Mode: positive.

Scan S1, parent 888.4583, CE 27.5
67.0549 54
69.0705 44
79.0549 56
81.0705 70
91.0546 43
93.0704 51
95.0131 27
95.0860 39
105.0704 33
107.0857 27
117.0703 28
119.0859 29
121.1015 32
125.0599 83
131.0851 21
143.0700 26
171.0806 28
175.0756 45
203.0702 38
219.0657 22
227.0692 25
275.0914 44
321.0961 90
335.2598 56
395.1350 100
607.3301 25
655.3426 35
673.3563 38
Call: Fragments with one fitting formula: 143.0700 C7H11O3+, 125.0599 C7H9O2+, 121.1015 C9H13+, 119.0859 C9H11+, 117.0703 C9H9+, 107.0857 C8H11+, 105.0704 C8H9+, 95.0860 C7H11+, 95.0131 C5H3O2+, 93.0704 C7H9+, 91.0546 C7H7+.

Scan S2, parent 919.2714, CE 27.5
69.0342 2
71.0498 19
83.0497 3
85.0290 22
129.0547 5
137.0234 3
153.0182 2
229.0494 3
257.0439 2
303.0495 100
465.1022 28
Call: Tentatively CC1OC(OCC2OC(OC3C(Oc4c(-c5ccc(O)c(O)c5)oc5cc(OC6OC(C)C(O)C(O)C6O)cc(O)c5c4=O)OC(CO)C(O)C3O)C(O)C(O)C2O)C(O)C(O)C1O or a related isomer (C39H50O25, [M+H]+). Likely class: Flavonoids.
Peak formulas, by exact mass: 465.1022 C21H21O12+ | 303.0495 C15H11O7+ | 129.0547 C6H9O3+ | 85.0290 C4H5O2+ | 71.0498 C4H7O+
Possible structures for C39H50O25 [M+H]+ (probability): 24% CC1OC(OCC2OC(Oc3c(-c4ccc(O)c(O)c4)oc4cc(OC5OC(CO)C(O)C(O)C5O)cc(O)c4c3=O)C(OC3OC(C)C(O)C(O)C3O)C(O)C2O)C(O)C(O)C1O | 14% Quercetin 3-(glucosyl-(1->4)-rhamnoside) 7-rutinoside, CC1OC(OCC2OC(Oc3cc(O)c4c(=O)c(OC5OC(C)C(OC6OC(CO)C(O)C(O)C6O)C(O)C5O)c(-c5ccc(O)c(O)c5)oc4c3)C(O)C(O)C2O)C(O)C(O)C1O | 6% CC1OC(OCC2OC(OC3C(Oc4c(-c5ccc(O)c(O)c5)oc5cc(OC6OC(C)C(O)C(O)C6O)cc(O)c5c4=O)OC(CO)C(O)C3O)C(O)C(O)C2O)C(O)C(O)C1O | 56% none of these

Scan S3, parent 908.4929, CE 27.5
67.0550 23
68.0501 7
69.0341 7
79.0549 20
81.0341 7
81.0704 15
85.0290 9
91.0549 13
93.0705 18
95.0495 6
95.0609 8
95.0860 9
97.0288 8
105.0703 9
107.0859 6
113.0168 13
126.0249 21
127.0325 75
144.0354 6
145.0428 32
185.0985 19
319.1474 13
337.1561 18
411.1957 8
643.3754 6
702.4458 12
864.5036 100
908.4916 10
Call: Neutral losses: CO2 to 864.5036. Fragments with one fitting formula: 107.0859 C8H11+, 105.0703 C8H9+, 97.0288 C5H5O2+, 95.0860 C7H11+, 95.0609 C5H7N2+, 95.0495 C6H7O+, 93.0705 C7H9+, 91.0549 C7H7+, 85.0290 C4H5O2+, 81.0704 C6H9+, 81.0341 C5H5O+.

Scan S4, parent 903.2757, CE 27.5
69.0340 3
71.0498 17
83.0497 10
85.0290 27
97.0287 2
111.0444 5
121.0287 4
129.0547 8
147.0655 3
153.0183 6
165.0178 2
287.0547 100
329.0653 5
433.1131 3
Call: Tentatively CC1OC(OCC2OC(OC3C(Oc4c(-c5ccc(O)cc5)oc5cc(OC6OC(C)C(O)C(O)C6O)cc(O)c5c4=O)OC(CO)C(O)C3O)C(O)C(O)C2O)C(O)C(O)C1O or a related isomer (C39H50O24, [M+H]+).
Peak formulas, by exact mass: 329.0653 C17H13O7+ | 287.0547 C15H11O6+ | 153.0183 C7H5O4+ | 129.0547 C6H9O3+ | 111.0444 C6H7O2+ | 85.0290 C4H5O2+ | 83.0497 C5H7O+ | 71.0498 C4H7O+
Possible structures for C39H50O24 [M+H]+ (probability): 13% CC1OC(Oc2c(-c3ccc(O)cc3)oc3cc(OC4OC(C)C(O)C(O)C4OC4OC(CO)C(O)C(O)C4OC4OC(CO)C(O)C(O)C4O)cc(O)c3c2=O)C(O)C(O)C1O | 8% CC1OC(OCC2OC(OC3C(Oc4c(-c5ccc(O)cc5)oc5cc(OC6OC(C)C(O)C(O)C6O)cc(O)c5c4=O)OC(CO)C(O)C3O)C(O)C(O)C2O)C(O)C(O)C1O | 7% CC1OC(OC2C(O)C(C)OC(Oc3cc(O)c4c(=O)c(OC5OC(COC6OC(CO)C(O)C(O)C6O)C(O)C(O)C5O)c(-c5ccc(O)cc5)oc4c3)C2O)C(O)C(O)C1O | 4% CC1OC(Oc2cc(O)c3c(=O)c(OC4OC(C)C(OC5OC(CO)C(O)C(O)C5O)C(O)C4O)c(-c4ccc(O)cc4)oc3c2)C(O)C(O)C1OC1OC(CO)C(O)C(O)C1O | 68% none of these

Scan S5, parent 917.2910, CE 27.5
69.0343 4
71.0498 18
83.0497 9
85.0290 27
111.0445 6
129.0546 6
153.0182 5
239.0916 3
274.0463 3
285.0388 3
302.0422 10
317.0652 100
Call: Tentatively COc1cc(-c2oc3cc(OC4OC(C)C(O)C(O)C4O)cc(O)c3c(=O)c2OC2OC(COC3OC(C)C(O)C(O)C3O)C(O)C(O)C2OC2OC(C)C(O)C(O)C2O)ccc1O or a related isomer (C40H52O24, [M+H]+). Likely class: Flavonoids.
Peak formulas, by exact mass: 317.0652 C16H13O7+ | 153.0182 C7H5O4+ | 129.0546 C6H9O3+ | 111.0445 C6H7O2+ | 85.0290 C4H5O2+ | 83.0497 C5H7O+ | 71.0498 C4H7O+

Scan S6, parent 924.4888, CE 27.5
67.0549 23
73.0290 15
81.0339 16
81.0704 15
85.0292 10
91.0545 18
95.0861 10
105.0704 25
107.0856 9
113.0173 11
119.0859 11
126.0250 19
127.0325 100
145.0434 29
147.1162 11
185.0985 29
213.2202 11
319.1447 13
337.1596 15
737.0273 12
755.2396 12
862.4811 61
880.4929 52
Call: Fragments with one fitting formula: 119.0859 C9H11+, 107.0856 C8H11+, 105.0704 C8H9+, 95.0861 C7H11+, 91.0545 C7H7+, 81.0704 C6H9+, 81.0339 C5H5O+, 73.0290 C3H5O2+.

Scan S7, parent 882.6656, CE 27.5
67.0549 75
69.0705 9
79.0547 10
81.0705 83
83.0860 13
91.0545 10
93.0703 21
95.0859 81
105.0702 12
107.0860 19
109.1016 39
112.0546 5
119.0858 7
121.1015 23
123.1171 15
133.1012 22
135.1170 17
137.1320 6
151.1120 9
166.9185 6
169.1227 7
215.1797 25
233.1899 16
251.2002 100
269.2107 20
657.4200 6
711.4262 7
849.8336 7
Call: Fragments with one fitting formula: 169.1227 C10H17O2+, 151.1120 C10H15O+, 135.1170 C10H15+, 133.1012 C10H13+, 123.1171 C9H15+, 121.1015 C9H13+, 119.0858 C9H11+, 109.1016 C8H13+, 107.0860 C8H11+, 105.0702 C8H9+, 95.0859 C7H11+, 93.0703 C7H9+, 91.0545 C7H7+, 83.0860 C6H11+, 81.0705 C6H9+, 79.0547 C6H7+, 69.0705 C5H9+.

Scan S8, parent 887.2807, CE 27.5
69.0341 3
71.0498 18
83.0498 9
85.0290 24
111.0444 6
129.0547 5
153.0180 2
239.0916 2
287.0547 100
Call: Tentatively Astrasikokioside I, CC1OC(OCC2OC(Oc3c(-c4ccc(O)cc4)oc4cc(OC5OC(C)C(O)C(O)C5O)cc(O)c4c3=O)C(OC3OC(C)C(O)C(O)C3O)C(O)C2O)C(O)C(O)C1O or a related isomer (C39H50O23, [M+H]+). Likely class: Flavonoids.
Peak formulas, by exact mass: 287.0547 C15H11O6+ | 129.0547 C6H9O3+ | 111.0444 C6H7O2+ | 85.0290 C4H5O2+ | 83.0498 C5H7O+ | 71.0498 C4H7O+

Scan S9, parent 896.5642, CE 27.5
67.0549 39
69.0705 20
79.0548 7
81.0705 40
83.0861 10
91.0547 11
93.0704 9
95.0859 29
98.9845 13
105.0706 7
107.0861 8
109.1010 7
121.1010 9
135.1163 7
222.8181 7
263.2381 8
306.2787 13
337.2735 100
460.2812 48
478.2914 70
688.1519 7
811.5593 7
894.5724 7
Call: Fragments with one fitting formula: 121.1010 C9H13+, 109.1010 C8H13+, 107.0861 C8H11+, 95.0859 C7H11+, 93.0704 C7H9+, 91.0547 C7H7+, 83.0861 C6H11+, 81.0705 C6H9+, 79.0548 C6H7+.

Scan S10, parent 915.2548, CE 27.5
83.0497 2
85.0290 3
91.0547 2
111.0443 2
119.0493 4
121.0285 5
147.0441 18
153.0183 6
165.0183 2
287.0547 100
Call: Best ion formula, uncertain: C43H47O22+.
Peak formulas, by exact mass: 287.0547 C15H11O6+ | 153.0183 C7H5O4+ | 147.0441 C9H7O2+ | 121.0285 C7H5O2+ | 119.0493 C8H7O+

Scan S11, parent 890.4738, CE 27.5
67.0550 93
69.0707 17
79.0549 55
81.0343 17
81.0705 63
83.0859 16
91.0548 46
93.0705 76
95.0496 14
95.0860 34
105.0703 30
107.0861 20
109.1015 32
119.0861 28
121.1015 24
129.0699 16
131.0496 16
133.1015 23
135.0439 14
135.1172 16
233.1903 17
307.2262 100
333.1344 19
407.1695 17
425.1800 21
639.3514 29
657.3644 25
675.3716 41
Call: Ion C43H72NO18+, likely [M+NH4]+ of C43H68O18; structure open.
Peak formulas, by exact mass: 425.1800 C21H29O9+ | 407.1695 C21H27O8+ | 333.1344 C18H21O6+ | 307.2262 C19H31O3+ | 233.1903 C16H25O+ | 135.1172 C10H15+ | 135.0439 C8H7O2+ | 133.1015 C10H13+ | 131.0496 C9H7O+ | 129.0699 C10H9+ | 121.1015 C9H13+ | 119.0861 C9H11+ | 109.1015 C8H13+ | 107.0861 C8H11+ | 105.0703 C8H9+ | 95.0860 C7H11+ | 95.0496 C6H7O+ | 93.0705 C7H9+ | 91.0548 C7H7+ | 83.0859 C6H11+ | 81.0705 C6H9+ | 81.0343 C5H5O+ | 79.0549 C6H7+ | 69.0707 C5H9+ | 67.0550 C5H7+

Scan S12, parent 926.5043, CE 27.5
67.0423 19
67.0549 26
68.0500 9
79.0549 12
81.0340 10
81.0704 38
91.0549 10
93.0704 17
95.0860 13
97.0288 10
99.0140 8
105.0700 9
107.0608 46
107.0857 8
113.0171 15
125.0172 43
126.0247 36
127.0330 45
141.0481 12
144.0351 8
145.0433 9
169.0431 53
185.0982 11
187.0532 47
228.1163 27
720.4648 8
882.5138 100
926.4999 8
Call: Neutral losses: CO2 to 882.5138. Fragments with one fitting formula: 107.0857 C8H11+, 107.0608 C6H7N2+, 105.0700 C8H9+, 97.0288 C5H5O2+, 95.0860 C7H11+, 93.0704 C7H9+, 91.0549 C7H7+, 81.0704 C6H9+, 81.0340 C5H5O+, 68.0500 C4H6N+.

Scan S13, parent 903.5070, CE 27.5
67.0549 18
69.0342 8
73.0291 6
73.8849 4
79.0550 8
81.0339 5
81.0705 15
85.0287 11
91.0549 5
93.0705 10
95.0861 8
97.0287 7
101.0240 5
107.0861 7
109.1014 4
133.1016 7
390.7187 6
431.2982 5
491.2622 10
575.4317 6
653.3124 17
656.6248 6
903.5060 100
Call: Fragments with one fitting formula: 133.1016 C10H13+, 109.1014 C8H13+, 107.0861 C8H11+, 101.0240 C4H5O3+, 97.0287 C5H5O2+, 95.0861 C7H11+, 93.0705 C7H9+, 91.0549 C7H7+, 85.0287 C4H5O2+, 81.0339 C5H5O+.

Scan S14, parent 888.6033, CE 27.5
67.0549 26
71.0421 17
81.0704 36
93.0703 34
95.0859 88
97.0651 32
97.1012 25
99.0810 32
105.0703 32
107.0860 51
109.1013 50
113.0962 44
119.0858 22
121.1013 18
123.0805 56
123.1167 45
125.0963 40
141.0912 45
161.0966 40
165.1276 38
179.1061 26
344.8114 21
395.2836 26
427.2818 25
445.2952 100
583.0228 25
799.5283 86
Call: Fragments with one fitting formula: 165.1276 C11H17O+, 141.0912 C8H13O2+, 125.0963 C8H13O+, 123.1167 C9H15+, 123.0805 C8H11O+, 121.1013 C9H13+, 119.0858 C9H11+, 113.0962 C7H13O+, 109.1013 C8H13+, 107.0860 C8H11+, 105.0703 C8H9+, 99.0810 C6H11O+, 97.1012 C7H13+, 97.0651 C6H9O+, 95.0859 C7H11+, 93.0703 C7H9+, 81.0704 C6H9+.

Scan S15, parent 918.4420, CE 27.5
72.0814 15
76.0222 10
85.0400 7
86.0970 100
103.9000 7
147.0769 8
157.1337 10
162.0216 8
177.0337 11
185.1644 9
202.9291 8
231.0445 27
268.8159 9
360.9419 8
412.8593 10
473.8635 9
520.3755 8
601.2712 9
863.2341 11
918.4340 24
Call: Fragments with one fitting formula: 157.1337 C8H17N2O+, 147.0769 C5H11N2O3+, 86.0970 C5H12N+, 85.0400 C3H5N2O+, 72.0814 C4H10N+.

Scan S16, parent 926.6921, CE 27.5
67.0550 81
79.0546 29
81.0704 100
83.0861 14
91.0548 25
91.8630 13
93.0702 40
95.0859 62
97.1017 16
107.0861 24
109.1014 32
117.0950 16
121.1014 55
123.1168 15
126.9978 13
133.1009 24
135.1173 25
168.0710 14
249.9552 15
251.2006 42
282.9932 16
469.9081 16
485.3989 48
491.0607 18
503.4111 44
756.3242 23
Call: Fragments with one fitting formula: 135.1173 C10H15+, 133.1009 C10H13+, 123.1168 C9H15+, 121.1014 C9H13+, 109.1014 C8H13+, 107.0861 C8H11+, 97.1017 C7H13+, 95.0859 C7H11+, 93.0702 C7H9+, 91.0548 C7H7+, 83.0861 C6H11+, 81.0704 C6H9+, 79.0546 C6H7+.

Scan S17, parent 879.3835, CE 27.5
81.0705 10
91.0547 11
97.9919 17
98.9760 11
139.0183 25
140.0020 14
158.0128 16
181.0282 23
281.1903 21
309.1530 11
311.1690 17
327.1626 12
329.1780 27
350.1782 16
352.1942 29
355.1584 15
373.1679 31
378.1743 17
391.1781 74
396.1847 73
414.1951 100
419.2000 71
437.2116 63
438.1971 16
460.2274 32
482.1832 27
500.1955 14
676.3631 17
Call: Fragments with one fitting formula: 91.0547 C7H7+.

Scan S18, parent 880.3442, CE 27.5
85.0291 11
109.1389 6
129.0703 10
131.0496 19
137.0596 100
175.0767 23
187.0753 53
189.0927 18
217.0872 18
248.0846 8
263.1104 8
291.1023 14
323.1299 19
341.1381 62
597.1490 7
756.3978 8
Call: Tentatively COc1cc(C2OCC(O)(Cc3ccc(OC4OC(CO)C(O)C(O)C4O)c(OC)c3)C2COCC2OC(OC3(CO)OC(CO)C(O)C3O)C(O)C(O)C2O)ccc1O or a related isomer (C38H54O22, [M+NH4]+). Likely class: Lignan glycosides.
Peak formulas, by exact mass: 341.1381 C20H21O5+ | 323.1299 C23H17NO+• | 291.1023 C19H15O3+ | 217.0872 C13H13O3+ | 187.0753 C12H11O2+ | 137.0596 C8H9O2+ | 131.0496 C9H7O+ | 129.0703 C10H9+ | 85.0291 C4H5O2+

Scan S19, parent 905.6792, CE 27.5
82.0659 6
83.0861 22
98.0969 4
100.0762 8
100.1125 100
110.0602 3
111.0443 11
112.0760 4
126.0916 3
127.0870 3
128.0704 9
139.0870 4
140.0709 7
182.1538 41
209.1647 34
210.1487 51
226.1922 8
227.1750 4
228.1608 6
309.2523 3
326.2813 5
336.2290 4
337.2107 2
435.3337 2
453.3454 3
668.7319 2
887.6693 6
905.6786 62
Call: Ion C48H89N8O8+, likely [M+H]+ of C48H88N8O8; structure open.
Peak formulas, by exact mass: 905.6786 precursor | 887.6693 C48H87N8O7+ (loss of H2O) | 326.2813 C18H36N3O2+ | 226.1922 C12H24N3O+ | 210.1487 C12H20NO2+ | 209.1647 C12H21N2O+ | 182.1538 C11H20NO+ | 140.0709 C7H10NO2+ | 139.0870 C7H11N2O+ | 128.0704 C6H10NO2+ | 112.0760 C6H10NO+ | 111.0443 C6H7O2+ | 100.1125 C6H14N+ | 100.0762 C5H10NO+ | 83.0861 C6H11+ | 82.0659 C5H8N+
Possible structures for C48H88N8O8 [M+H]+ (probability): 43% O=C1CCCCC(=O)NCCCCCCNC(=O)CCCCC(=O)NCCCCCCNC(=O)CCCCC(=O)NCCCCCCNC(=O)CCCCC(=O)NCCCCCCN1 | 57% none of these

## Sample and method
Species named by the depositors: Ginkgo biloba
MS platform: Q Exactive
Study: Reference metabolome of Ginkgo biloba, several tissues, redundant spectra removed
